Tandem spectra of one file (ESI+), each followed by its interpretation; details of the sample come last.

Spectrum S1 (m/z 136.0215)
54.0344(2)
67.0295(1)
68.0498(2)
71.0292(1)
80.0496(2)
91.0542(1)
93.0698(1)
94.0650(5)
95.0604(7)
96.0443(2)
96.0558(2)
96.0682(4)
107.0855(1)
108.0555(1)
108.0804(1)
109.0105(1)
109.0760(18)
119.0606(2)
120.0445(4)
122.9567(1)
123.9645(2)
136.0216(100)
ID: Tentative composition C7H6NS+. The call may need more than this one scan. Retention time: 8.9 min.

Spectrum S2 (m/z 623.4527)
55.0547(11) [C4H7+]
59.0496(44) [C3H7O+]
67.0546(16) [C5H7+]
69.0703(10) [C5H9+]
71.0858(30) [C5H11+]
79.0542(26) [C6H7+]
81.0701(46) [C6H9+]
83.0857(13) [C6H11+]
93.0699(25) [C7H9+]
95.0854(29) [C7H11+]
97.0654(9) [C6H9O+]
99.0804(49) [C6H11O+]
107.0855(11) [C8H11+]
109.1015(13) [C8H13+]
117.0909(9) [C6H13O2+]
119.0859(9) [C9H11+]
121.1011(38) [C9H13+]
123.1168(8) [C9H15+]
135.1168(42) [C10H15+]
145.1015(27) [C11H13+]
161.1327(8) [C12H17+]
163.1118(71) [C11H15O+]
181.1220(10) [C11H17O2+]
191.1063(9) [C12H15O2+]
227.1277(100) [C12H19O4+]
325.1997(25)
471.3480(24)
489.3593(35) [C30H49O5+]
ID: Tentative composition C36H63O8+. Retention time: 8.9 min.

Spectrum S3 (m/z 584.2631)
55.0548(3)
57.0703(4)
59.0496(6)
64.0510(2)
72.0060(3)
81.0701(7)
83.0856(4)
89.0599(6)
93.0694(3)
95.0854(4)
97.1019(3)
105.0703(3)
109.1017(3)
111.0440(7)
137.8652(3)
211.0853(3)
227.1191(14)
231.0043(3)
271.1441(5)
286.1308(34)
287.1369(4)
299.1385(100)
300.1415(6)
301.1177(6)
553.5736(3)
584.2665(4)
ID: Low-mass fragments fit 111.0440 C6H7O2+, 89.0599 C4H9O2+, 81.0701 C6H9+, 59.0496 C3H7O+. No formula scored well. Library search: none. Retention time: 8.9 min.

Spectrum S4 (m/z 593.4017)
55.0546(4) [C4H7+]
57.0705(7) [C4H9+]
67.0546(8) [C5H7+]
69.0701(6) [C5H9+]
71.0859(8) [C5H11+]
81.0701(9) [C6H9+]
83.0853(4) [C6H11+]
85.1011(4) [C6H13+]
87.0441(2) [C4H7O2+]
89.0598(21)
93.0698(4) [C7H9+]
95.0856(19) [C7H11+]
97.1009(6) [C7H13+]
107.0854(4) [C8H11+]
109.1011(14) [C8H13+]
121.1012(4) [C9H13+]
125.0958(4) [C8H13O+]
133.0857(9)
137.0959(2) [C9H13O+]
177.0890(7) [C9H14NaO2+]
177.1121(2)
183.0629(28) [C7H12NaO4+]
195.0993(2) [C9H16NaO3+]
293.1717(2) [C15H26NaO4+]
337.1608(13)
340.2542(4)
433.3279(9) [C25H46NaO4+]
593.4000(100) [precursor]
ID: Likely formula C32H58O8 ([M+Na]+, ion C32H58NaO8+). Retention time: 8.9 min.

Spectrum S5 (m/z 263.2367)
57.0703(10) [C4H9+]
67.0545(40) [C5H7+]
69.0703(9) [C5H9+]
71.0858(8) [C5H11+]
81.0701(63) [C6H9+]
83.0857(19) [C6H11+]
93.0698(28) [C7H9+]
95.0857(73) [C7H11+]
97.1013(6) [C7H13+]
107.0855(12) [C8H11+]
109.1011(46) [C8H13+]
111.0805(6) [C7H11O+]
119.0855(19) [C9H11+]
121.1014(24) [C9H13+]
123.1168(31) [C9H15+]
133.1008(21) [C10H13+]
135.1169(17) [C10H15+]
137.1325(11) [C10H17+]
147.1167(18) [C11H15+]
149.1319(8) [C11H17+]
161.1320(10) [C12H17+]
163.1487(9) [C12H19+]
175.1485(11) [C13H19+]
177.1278(7) [C12H17O+]
223.0644(24)
225.0427(41)
245.2265(52) [C18H29+]
263.2365(100) [precursor]
ID: The ion is C18H31O+. Class: Fatty Acyls. Retention time: 8.9 min.

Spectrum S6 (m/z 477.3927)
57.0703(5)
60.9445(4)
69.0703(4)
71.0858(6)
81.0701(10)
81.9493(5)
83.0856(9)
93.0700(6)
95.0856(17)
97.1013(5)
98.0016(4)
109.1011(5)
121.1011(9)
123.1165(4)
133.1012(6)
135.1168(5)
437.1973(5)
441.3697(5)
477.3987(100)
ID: Tentative formulas, best first: C30H53O4+, score 0.51. Top candidate: [M+H]+ of C30H52O4. Assuming C30H53O4+: fragment formulas: 135.1168 C10H15+, 133.1012 C10H13+, 123.1165 C9H15+, 121.1011 C9H13+, 109.1011 C8H13+, 97.1013 C7H13+, 95.0856 C7H11+, 93.0700 C7H9+, 83.0856 C6H11+, 81.0701 C6H9+, 71.0858 C5H11+, 69.0703 C5H9+, 57.0703 C4H9+. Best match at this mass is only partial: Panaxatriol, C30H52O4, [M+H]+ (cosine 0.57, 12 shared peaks). Retention time: 8.9 min.

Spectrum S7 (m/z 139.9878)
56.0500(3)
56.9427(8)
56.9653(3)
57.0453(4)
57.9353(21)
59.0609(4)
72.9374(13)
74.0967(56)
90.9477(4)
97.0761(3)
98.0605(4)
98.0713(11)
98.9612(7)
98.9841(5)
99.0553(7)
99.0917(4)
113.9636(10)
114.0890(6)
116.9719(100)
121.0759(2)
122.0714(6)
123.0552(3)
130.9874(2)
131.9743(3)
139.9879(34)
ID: No formula scored well. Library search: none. Retention time: 8.9 min.

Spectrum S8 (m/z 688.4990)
59.0495(100) [C3H7O+]
77.8930(6)
81.0699(7) [C6H9+]
83.0861(9) [C6H11+]
87.0441(7) [C4H7O2+]
89.0601(13)
95.0855(8) [C7H11+]
97.1013(37) [C7H13+]
107.0856(9) [C8H11+]
109.1012(7) [C8H13+]
117.0912(29) [C6H13O2+]
125.0963(60) [C8H13O+]
189.1123(37) [C9H17O4+]
227.1273(76) [C12H19O4+]
233.0762(8)
255.0595(11)
271.0907(10)
397.2235(15)
415.2341(12) [C21H35O8+]
483.3700(15) [C28H51O6+]
587.4432(8)
ID: Tentative composition C37H70NO10+. Retention time: 8.9 min.

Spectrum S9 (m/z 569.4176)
55.0548(3) [C4H7+]
57.0704(13) [C4H9+]
59.0497(5) [C3H7O+]
67.0545(3) [C5H7+]
67.9082(2)
69.0702(4) [C5H9+]
71.0859(14) [C5H11+]
81.0700(3) [C6H9+]
83.0856(4) [C6H11+]
85.1014(4) [C6H13+]
89.0597(15)
95.0856(14) [C7H11+]
97.1011(15) [C7H13+]
107.0857(4) [C8H11+]
109.1009(3) [C8H13+]
111.0441(19) [C6H7O2+]
125.0960(14) [C8H13O+]
133.0860(11)
203.1280(4) [C10H19O4+]
287.1004(3)
319.2254(5) [C18H32NaO3+]
399.0305(3)
523.4884(3)
569.4184(100) [precursor]
ID: Tentative composition C34H58NaO5+. Another ion of the same compound would help confirm this. Retention time: 8.9 min.

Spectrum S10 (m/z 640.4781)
67.0546(26) [C5H7+]
71.0858(18) [C5H11+]
79.0543(14) [C6H7+]
81.0700(34) [C6H9+]
93.0699(27) [C7H9+]
95.0855(43) [C7H11+]
99.0804(28) [C6H11O+]
107.0491(12) [C7H7O+]
107.0855(18) [C8H11+]
109.1012(34) [C8H13+]
119.0855(16) [C9H11+]
121.1011(41) [C9H13+]
125.0960(10) [C8H13O+]
135.1167(36) [C10H15+]
137.0960(10) [C9H13O+]
145.1011(27) [C11H13+]
147.1167(10) [C11H15+]
155.1065(16) [C9H15O2+]
163.1117(55) [C11H15O+]
181.1221(14) [C11H17O2+]
189.1122(15) [C9H17O4+]
191.1067(12) [C12H15O2+]
209.1172(11) [C12H17O3+]
227.1278(100) [C12H19O4+]
245.1381(20) [C12H21O5+]
325.2005(38) [C18H29O5+]
471.3466(27)
489.3572(42)
ID: Tentative composition C36H66NO8+. Retention time: 8.9 min.

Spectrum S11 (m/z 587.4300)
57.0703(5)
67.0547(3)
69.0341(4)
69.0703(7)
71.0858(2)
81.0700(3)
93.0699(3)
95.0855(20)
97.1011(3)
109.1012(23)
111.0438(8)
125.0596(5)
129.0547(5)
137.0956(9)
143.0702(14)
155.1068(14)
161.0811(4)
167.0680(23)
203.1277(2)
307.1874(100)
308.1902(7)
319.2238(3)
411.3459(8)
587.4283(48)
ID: Tentative composition C36H59O6+. The call may need more than this one scan. Retention time: 8.9 min.

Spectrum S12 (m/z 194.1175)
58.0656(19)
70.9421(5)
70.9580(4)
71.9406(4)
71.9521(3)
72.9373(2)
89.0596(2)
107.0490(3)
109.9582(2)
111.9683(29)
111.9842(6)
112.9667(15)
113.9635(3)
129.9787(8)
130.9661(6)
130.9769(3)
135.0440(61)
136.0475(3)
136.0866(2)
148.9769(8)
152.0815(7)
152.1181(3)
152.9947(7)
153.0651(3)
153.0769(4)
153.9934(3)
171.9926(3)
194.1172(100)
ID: Tentatively (4-carboxyphenyl)methyl-trimethylazanium, C[N+](C)(C)Cc1ccc(C(=O)O)cc1 (C11H16NO2, [M]+). Retention time: 8.9 min.

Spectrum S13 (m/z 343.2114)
55.0546(9) [C4H7+]
67.0546(17) [C5H7+]
69.0701(6) [C5H9+]
71.0859(31) [C5H11+]
75.0263(27)
79.0545(12) [C6H7+]
81.0700(18) [C6H9+]
83.0856(6) [C6H11+]
93.0367(53)
93.0699(19) [C7H9+]
95.0856(28) [C7H11+]
99.0805(41) [C6H11O+]
107.0856(18) [C8H11+]
109.1015(10) [C8H13+]
116.0528(21)
119.0856(14) [C9H11+]
121.1011(37) [C9H13+]
135.1167(42) [C10H15+]
145.1014(31) [C11H13+]
163.1119(70) [C11H15O+]
173.0956(5) [C12H13O+]
181.1224(16) [C11H17O2+]
209.8763(5)
227.1280(100) [C12H19O4+]
283.2621(28)
284.2662(5)
297.8917(10)
325.2004(5) [C18H29O5+]
ID: Tentative composition C18H31O6+. Retention time: 8.9 min.

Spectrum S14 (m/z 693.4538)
57.0340(26) [C3H5O+]
57.0706(5) [C4H9+]
59.0496(100) [C3H7O+]
71.0856(5) [C5H11+]
79.0547(6) [C6H7+]
83.0858(9) [C6H11+]
87.0442(7) [C4H7O2+]
89.0599(23)
95.0857(9) [C7H11+]
97.1013(13) [C7H13+]
104.1067(8)
115.0751(21) [C6H11O2+]
117.0913(9) [C6H13O2+]
125.0960(13) [C8H13O+]
133.0852(7)
176.1909(6)
211.0938(55) [C9H16NaO4+]
227.1279(10) [C12H19O4+]
251.2500(6)
437.2143(33) [C21H34NaO8+]
482.2037(6)
505.3481(31)
537.1216(6)
693.4533(94) [precursor]
ID: Tentative composition C37H66NaO10+. Retention time: 8.9 min.

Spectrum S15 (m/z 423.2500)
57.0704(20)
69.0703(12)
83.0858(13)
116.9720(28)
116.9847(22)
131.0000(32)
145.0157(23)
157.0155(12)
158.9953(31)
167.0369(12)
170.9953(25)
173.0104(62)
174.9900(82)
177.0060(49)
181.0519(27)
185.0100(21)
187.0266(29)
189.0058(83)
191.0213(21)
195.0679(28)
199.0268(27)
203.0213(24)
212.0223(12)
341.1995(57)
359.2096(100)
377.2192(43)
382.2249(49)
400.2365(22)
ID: Low-mass fragments fit 83.0858 C6H11+, 69.0703 C5H9+, 57.0704 C4H9+. No formula scored well. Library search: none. Retention time: 8.9 min.

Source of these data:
Organism: Mus musculus
Mass spectrometer: Q Exactive
Run details: strain: C57BL/6N; treatment: control (no sleep deprivation); material: serum; health: healthy; extract: methanol-water (4:1); method: C18 reverse phase, positive mode, Q Exactive
Data set: ONR Primary - plasma
MassIVE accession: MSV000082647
